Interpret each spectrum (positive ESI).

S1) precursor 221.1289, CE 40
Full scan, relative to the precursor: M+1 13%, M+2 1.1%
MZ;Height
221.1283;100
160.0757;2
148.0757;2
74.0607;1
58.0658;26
Tentatively O=c1cccc2n1CC1CC2CN(CO)C1 or a related isomer (C12H16N2O2, [M+H]+). RT 0.6 min.
Structure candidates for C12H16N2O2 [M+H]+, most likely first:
- O=c1cccc2n1CC1CC2CN(CO)C1 0.39
- CN1CC2CC(C1)C(O)n1c2cccc1=O 0.06
- not listed 0.55

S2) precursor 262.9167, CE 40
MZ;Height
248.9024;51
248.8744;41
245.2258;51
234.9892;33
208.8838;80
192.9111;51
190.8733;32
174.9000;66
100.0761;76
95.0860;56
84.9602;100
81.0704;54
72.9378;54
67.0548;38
Reads as inorganic or metal-containing ion. This scan alone may not settle the call. The spectrum may be mixed. RT 0.6 min.

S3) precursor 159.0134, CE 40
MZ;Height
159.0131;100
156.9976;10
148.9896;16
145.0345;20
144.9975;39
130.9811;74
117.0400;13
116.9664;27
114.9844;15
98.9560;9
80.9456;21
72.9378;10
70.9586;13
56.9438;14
Reads as inorganic or metal-containing ion. The spectrum may be mixed. RT 0.6 min.

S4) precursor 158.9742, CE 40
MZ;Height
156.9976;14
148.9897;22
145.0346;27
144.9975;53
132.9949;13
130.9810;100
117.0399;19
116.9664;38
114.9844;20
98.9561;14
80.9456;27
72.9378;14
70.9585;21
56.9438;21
Reads as inorganic or metal-containing ion. The spectrum may be mixed. RT 0.6 min.

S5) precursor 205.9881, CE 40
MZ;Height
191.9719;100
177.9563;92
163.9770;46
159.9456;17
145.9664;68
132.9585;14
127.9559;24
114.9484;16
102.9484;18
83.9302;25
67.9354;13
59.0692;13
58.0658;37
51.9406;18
Reads as inorganic or metal-containing ion. RT 0.6 min.

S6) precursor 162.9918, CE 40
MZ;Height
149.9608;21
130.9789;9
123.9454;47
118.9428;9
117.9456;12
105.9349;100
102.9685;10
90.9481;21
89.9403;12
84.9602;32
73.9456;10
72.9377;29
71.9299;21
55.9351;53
Reads as inorganic or metal-containing ion. The spectrum may be mixed. RT 0.6 min.

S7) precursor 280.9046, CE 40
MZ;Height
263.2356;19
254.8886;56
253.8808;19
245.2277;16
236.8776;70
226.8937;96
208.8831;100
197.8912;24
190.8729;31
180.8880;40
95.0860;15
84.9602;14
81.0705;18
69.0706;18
Reads as inorganic or metal-containing ion. The spectrum may be mixed. RT 0.6 min.

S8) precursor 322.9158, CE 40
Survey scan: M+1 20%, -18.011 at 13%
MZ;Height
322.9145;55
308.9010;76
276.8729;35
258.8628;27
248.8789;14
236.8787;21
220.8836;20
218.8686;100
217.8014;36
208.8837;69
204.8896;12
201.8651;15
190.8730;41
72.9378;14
Reads as inorganic or metal-containing ion. RT 0.6 min.

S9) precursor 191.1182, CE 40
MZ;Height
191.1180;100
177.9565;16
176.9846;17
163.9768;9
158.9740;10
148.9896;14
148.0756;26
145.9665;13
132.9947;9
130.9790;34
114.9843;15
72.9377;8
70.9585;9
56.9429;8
Reads as inorganic or metal-containing ion. Possibly formed in the source. The spectrum may be mixed. RT 0.6 min.

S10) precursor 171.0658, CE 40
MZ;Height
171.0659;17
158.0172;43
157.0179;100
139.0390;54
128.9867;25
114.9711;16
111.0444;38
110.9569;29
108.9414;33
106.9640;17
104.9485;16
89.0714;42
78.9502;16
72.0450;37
Neutral losses: CH4O to 139.0390, C2H4O2 to 111.0444. The ion is C8H11O4+. This scan alone may not settle the call. Some main peaks are unassigned, so the spectrum may be mixed. The spectrum may be mixed. RT 0.6 min.

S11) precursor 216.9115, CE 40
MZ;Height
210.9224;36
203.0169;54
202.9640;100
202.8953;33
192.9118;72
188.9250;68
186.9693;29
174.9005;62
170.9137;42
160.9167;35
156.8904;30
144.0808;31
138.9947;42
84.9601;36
Reads as inorganic or metal-containing ion. The spectrum may be mixed. RT 0.6 min.

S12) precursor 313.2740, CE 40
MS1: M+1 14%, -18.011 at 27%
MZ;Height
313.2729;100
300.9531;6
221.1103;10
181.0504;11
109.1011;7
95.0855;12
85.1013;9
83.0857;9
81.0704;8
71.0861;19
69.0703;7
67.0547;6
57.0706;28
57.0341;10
Peaks explained: 95.0855 C7H11+, 71.0861 C5H11+, 57.0706 C4H9+. Likely the lipid MG 16:0 (C19H38O4, [M+H-H2O]+). RT 0.6 min.

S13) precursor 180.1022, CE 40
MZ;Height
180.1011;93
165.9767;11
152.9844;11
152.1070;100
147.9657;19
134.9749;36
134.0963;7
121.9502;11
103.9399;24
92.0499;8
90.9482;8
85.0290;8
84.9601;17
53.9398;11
Neutral losses: CO to 152.1070. fusaric acid, CCCCc1ccc(C(=O)O)nc1 or a close isomer (C10H13NO2, [M+H]+). The spectrum may be mixed. RT 0.6 min.

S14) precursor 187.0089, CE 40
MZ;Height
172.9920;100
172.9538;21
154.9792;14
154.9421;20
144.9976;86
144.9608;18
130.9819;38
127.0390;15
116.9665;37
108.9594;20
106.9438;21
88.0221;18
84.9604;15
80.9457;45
Neutral losses: C2H2O to 144.9976. The spectrum may be mixed. RT 0.6 min.

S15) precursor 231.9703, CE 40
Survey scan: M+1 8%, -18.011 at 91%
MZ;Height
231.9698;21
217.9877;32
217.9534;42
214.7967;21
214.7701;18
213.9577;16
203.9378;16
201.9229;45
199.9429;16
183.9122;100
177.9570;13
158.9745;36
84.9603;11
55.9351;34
Reads as inorganic or metal-containing ion. RT 0.6 min.

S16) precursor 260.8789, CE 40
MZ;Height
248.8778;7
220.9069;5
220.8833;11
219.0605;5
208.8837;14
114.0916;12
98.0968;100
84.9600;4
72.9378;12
No confident match or formula. The spectrum may be mixed. RT 0.6 min.

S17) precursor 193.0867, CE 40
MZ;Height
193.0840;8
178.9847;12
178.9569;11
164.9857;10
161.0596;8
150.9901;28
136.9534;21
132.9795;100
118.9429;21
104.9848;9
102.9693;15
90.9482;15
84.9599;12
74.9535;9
Likely calcium adduct ion: CaC6H16N3Na+. The spectrum may be mixed. RT 0.6 min.

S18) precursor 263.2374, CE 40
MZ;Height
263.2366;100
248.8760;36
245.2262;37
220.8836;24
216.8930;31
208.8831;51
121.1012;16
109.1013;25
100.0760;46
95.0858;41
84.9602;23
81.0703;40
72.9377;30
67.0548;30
Tentative composition C18H31O+. The spectrum may be mixed. RT 0.6 min.

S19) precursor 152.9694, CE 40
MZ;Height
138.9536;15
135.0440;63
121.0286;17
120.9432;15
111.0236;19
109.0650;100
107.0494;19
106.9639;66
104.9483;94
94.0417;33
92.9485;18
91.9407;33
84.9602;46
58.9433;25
Reads as inorganic or metal-containing ion. The spectrum may be mixed. RT 0.6 min.

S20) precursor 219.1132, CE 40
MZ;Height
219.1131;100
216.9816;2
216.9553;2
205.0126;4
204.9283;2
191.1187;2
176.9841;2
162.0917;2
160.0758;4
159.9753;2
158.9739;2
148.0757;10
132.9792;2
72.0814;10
Likely N-Formylcytisine, O=CN1CC2CC(C1)c1cccc(=O)n1C2 or a close isomer (C12H14N2O2, [M+H]+). The spectrum may be mixed. RT 0.6 min.
Structure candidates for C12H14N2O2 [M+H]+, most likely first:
- N-Formylcytisine, O=CN1CC2CC(C1)c1cccc(=O)n1C2 0.48
- not listed 0.52

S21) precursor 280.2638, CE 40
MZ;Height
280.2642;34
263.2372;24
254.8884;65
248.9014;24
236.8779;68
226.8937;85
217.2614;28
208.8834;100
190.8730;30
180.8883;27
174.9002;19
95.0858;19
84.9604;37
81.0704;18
The ion is C18H34NO+. This scan alone may not settle the call. Some main peaks are unassigned, so the spectrum may be mixed. The spectrum may be mixed. RT 0.6 min.

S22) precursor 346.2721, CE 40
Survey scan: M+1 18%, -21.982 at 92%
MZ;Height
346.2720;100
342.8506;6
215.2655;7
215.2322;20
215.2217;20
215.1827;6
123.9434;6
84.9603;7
Tentative composition C20H37NNaO2+. This ion alone may not settle the call. RT 0.6 min.

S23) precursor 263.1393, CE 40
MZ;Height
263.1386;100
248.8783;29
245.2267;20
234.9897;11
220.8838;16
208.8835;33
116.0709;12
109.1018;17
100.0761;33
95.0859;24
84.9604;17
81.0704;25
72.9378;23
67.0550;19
Tentative composition C14H19N2O3+. The call may need more than this one scan. The spectrum may be mixed. RT 0.6 min.

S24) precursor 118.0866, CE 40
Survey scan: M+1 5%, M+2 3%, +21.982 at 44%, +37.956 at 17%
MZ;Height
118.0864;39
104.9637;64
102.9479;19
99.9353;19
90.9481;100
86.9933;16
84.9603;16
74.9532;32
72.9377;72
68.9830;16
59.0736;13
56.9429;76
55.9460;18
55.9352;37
Reads as inorganic or metal-containing ion. This scan alone may not settle the call. RT 0.6 min.

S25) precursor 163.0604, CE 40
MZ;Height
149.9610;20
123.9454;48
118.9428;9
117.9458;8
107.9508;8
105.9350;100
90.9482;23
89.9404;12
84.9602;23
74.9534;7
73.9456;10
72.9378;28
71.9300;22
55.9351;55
Reads as inorganic or metal-containing ion. The spectrum may be mixed. RT 0.6 min.

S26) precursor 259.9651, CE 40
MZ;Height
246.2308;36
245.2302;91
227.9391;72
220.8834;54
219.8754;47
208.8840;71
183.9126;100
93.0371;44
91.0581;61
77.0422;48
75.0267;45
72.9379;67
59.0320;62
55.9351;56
Likely iron adduct ion: FeC4H12O7S+. The spectrum may be mixed. RT 0.6 min.

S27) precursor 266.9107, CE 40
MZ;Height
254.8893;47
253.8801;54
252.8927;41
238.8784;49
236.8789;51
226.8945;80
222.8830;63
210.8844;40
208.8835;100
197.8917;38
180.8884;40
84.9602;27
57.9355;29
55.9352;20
Reads as inorganic or metal-containing ion. The spectrum may be mixed. RT 0.6 min.

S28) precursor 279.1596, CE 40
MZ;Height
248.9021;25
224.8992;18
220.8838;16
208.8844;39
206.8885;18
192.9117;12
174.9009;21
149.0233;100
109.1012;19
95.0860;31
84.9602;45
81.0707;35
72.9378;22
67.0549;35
Tentative composition C16H23O4+. The spectrum may be mixed. RT 0.6 min.

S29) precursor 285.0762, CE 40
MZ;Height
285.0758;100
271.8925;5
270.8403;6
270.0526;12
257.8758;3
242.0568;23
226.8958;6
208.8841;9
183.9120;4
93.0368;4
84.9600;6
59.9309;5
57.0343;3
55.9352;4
The ion is C16H13O5+. The spectrum may be mixed. RT 0.6 min.

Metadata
Organism or sample type: Triticum aestivum
Acquired on: Thermo Q Exactive HF-X Orbitrap
Material: grain
Method: positive polarity, C18
Extract: 80% methanol
Strain: Zhoumai 22
Sample: sample source: wheat grains; chromatography: Reversed phase; Thermo Hypersil GOLD C18 (100 x 2.1mm, 1.9um)
Data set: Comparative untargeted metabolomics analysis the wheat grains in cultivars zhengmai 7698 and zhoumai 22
